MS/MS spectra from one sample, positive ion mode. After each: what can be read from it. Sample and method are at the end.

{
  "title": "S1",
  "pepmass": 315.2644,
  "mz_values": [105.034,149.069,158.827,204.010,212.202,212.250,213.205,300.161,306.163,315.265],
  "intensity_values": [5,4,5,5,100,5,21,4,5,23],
  "ion": ["C7H5O+","","","","C13H26NO+","","","","","precursor"]
}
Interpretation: Composition C17H35N2O3+; not identified further. This scan alone may not settle the call. (p = 0.97). Elutes at 246 s.
Possible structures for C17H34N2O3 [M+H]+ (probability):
0.48 2-[3-(decanoylamino)propyl-dimethylazaniumyl]acetate, CCCCCCCCCC(=O)NCCC[N+](C)(C)CC(=O)[O-]
0.52 other

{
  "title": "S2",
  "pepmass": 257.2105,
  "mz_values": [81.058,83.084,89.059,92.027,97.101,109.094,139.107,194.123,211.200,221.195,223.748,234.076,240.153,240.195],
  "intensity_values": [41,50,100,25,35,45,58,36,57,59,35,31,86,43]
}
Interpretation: Fragments with one fitting formula: 97.101 C7H13+, 89.059 C4H9O2+, 83.084 C6H11+. Elutes at 302 s.

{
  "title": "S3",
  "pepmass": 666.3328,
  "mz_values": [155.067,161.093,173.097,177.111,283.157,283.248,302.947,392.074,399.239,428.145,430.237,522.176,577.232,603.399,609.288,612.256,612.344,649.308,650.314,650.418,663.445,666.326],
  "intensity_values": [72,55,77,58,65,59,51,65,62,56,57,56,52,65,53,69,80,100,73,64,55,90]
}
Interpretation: Composition C30H52NO15+; not identified further. This scan alone may not settle the call. Elutes at 299 s.

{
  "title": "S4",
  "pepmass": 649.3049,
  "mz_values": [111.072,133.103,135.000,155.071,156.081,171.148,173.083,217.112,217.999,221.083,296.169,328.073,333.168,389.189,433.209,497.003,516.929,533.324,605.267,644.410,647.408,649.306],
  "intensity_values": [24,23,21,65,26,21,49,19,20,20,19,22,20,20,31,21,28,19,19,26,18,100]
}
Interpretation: Best ion formula, uncertain: C30H49O15+. Another ion of the same compound would help confirm this. Much of the strong signal is not assigned to this ion. Elutes at 298 s.

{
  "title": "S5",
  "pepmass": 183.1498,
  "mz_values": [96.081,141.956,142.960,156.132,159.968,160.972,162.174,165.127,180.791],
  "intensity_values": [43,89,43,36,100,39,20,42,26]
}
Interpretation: Composition C10H19N2O+; not identified further. This scan alone may not settle the call. Much of the strong signal is not assigned to this ion. Elutes at 249 s.

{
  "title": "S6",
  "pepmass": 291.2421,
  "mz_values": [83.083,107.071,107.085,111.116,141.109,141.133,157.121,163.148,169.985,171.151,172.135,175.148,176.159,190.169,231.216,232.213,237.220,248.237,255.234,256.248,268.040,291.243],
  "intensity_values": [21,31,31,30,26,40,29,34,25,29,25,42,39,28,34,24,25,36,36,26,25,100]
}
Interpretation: Precursor loses HNCO to 248.237. Fragments with one fitting formula: 163.148 C12H19+, 111.116 C8H15+, 107.085 C8H11+. Elutes at 351 s.

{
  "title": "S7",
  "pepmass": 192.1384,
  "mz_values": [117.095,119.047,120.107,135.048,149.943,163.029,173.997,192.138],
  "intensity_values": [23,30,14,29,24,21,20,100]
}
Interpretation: Best ion formula, uncertain: C12H18NO+. Much of the strong signal is not assigned to this ion. Elutes at 260 s.

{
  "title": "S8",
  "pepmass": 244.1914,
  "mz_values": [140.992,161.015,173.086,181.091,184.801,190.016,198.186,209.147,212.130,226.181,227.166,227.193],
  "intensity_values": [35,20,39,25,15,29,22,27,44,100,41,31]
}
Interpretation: Best ion formula, uncertain: C13H26NO3+. Much of the strong signal is not assigned to this ion. Elutes at 251 s.

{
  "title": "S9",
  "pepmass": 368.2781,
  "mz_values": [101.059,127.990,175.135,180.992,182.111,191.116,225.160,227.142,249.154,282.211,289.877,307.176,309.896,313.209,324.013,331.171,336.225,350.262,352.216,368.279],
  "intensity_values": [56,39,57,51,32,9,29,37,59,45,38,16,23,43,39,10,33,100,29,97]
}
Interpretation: Best ion formula, uncertain: C21H38NO4+. This scan alone may not settle the call. Much of the strong signal is not assigned to this ion. Elutes at 292 s.

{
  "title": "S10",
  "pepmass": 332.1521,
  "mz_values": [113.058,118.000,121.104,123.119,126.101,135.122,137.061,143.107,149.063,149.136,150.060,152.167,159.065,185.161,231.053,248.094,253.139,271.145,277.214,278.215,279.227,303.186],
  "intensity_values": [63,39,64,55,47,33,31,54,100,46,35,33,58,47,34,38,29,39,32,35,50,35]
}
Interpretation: Best ion formula, uncertain: C18H22NO5+. This scan alone may not settle the call. Much of the strong signal is not assigned to this ion. Elutes at 289 s.

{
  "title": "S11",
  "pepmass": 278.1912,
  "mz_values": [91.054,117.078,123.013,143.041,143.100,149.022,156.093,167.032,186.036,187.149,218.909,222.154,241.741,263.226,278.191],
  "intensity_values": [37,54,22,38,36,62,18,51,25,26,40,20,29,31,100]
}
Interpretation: Best ion formula, uncertain: C20H24N+. This scan alone may not settle the call. Much of the strong signal is not assigned to this ion. Elutes at 352 s.

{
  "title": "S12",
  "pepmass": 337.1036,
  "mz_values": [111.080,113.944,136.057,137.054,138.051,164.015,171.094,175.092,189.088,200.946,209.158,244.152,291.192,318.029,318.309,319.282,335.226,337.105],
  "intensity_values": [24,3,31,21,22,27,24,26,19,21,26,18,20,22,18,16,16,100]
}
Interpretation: Best ion formula, uncertain: C18H18NaO5+. Another ion of the same compound would help confirm this. Much of the strong signal is not assigned to this ion. Elutes at 311 s.

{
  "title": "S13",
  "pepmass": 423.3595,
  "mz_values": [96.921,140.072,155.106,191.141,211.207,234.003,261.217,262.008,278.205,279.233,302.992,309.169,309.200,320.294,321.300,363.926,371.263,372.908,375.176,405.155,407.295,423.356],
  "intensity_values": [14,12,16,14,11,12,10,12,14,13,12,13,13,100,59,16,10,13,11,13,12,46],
  "ion": ["","","C9H15O2+","C8H19N2O3+","C14H27O+","","C13H29N2O3+","","","C18H31O2+","","","","C21H38NO+","","","","","","","","precursor"]
}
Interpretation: C25H47N2O3+; most likely C25H46N2O3 as [M+H]+. No structure assigned. This scan alone may not settle the call. (p = 0.77). Elutes at 347 s.
Possible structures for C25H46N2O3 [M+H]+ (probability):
0.41 CCCCCC=CCC=CCCCCCCCC(=O)NCCC[N+](C)(C)CC(=O)[O-]
0.59 other

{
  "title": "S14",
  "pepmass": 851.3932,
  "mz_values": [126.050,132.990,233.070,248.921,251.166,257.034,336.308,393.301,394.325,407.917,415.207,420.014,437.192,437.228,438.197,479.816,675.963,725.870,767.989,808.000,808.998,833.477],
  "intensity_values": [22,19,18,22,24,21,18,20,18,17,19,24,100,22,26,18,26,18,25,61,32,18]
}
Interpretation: Best ion formula, uncertain: C48H60NaO12+. Another ion of the same compound would help confirm this. Elutes at 322 s.

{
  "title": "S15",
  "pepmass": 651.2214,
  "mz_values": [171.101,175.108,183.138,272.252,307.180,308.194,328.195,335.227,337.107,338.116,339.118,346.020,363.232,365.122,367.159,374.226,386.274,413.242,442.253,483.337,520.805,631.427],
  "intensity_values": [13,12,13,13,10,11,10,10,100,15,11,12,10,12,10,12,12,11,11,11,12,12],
  "ion": ["C9H15O3+","C10H16NaO+","C11H19O2+","","","","","","","","","","","","","","","","","","",""]
}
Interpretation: Best ion formula, uncertain: C36H36NaO10+. This scan alone may not settle the call. (p = 0.79). Elutes at 337 s.

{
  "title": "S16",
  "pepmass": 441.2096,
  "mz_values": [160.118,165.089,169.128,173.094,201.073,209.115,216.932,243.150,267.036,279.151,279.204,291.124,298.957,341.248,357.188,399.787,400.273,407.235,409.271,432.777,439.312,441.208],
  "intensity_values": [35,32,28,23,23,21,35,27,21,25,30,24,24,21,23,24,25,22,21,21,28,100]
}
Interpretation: Composition C20H34NaO9+; not identified further. Another ion of the same compound would help confirm this. Much of the strong signal is not assigned to this ion. Elutes at 254 s.

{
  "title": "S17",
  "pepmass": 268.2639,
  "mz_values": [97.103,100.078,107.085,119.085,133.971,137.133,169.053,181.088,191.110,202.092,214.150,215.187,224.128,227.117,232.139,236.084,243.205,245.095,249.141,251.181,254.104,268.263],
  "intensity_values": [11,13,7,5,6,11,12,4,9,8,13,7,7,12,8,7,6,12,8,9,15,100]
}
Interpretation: Best ion formula, uncertain: C17H34NO+. This scan alone may not settle the call. Elutes at 321 s.

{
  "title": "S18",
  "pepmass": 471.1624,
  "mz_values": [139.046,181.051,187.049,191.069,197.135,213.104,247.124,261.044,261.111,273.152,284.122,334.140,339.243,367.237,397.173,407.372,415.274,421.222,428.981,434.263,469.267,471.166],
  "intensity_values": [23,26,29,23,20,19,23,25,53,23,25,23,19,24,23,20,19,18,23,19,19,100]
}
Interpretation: Best ion formula, uncertain: C20H32KO10+. Another ion of the same compound would help confirm this. Much of the strong signal is not assigned to this ion. Elutes at 252 s.

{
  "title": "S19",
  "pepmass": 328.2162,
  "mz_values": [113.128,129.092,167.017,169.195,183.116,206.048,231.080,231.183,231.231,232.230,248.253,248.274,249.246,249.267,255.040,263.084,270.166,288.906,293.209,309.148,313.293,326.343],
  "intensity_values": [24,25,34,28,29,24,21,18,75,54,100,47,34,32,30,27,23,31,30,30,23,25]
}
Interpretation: Fragments with one fitting formula: 169.195 C12H25+. Elutes at 357 s.

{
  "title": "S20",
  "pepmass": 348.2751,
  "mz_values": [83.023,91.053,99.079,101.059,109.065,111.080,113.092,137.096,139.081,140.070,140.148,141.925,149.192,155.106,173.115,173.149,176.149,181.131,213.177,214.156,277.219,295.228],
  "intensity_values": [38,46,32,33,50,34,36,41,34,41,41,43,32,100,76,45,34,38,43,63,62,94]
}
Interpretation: Best ion formula, uncertain: C18H38NO5+. This scan alone may not settle the call. Much of the strong signal is not assigned to this ion. Elutes at 256 s.

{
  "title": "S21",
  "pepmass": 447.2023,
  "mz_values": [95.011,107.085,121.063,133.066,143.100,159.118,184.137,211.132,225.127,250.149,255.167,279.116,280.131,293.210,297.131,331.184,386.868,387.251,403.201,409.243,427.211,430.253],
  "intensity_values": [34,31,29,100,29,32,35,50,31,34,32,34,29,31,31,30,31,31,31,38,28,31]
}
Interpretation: Best ion formula, uncertain: C24H31O8+. This scan alone may not settle the call. Much of the strong signal is not assigned to this ion. Elutes at 280 s.

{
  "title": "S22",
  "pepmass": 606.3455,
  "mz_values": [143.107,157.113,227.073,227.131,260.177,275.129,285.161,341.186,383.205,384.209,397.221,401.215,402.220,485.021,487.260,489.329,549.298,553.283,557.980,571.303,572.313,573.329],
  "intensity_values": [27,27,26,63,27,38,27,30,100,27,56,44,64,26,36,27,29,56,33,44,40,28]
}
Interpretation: Composition C29H52NO12+; not identified further. This scan alone may not settle the call. Elutes at 310 s.

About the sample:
Source: Homo sapiens
MS platform: maXis
Run details: material: skin swab, Arm; time: week 6.5; method: C18 positive ESI, maXis Q-TOF; treatment: common beauty products applied; clinical group: healthy
Title: BP-Microbiome Skin samples 12 volunteers
Accession: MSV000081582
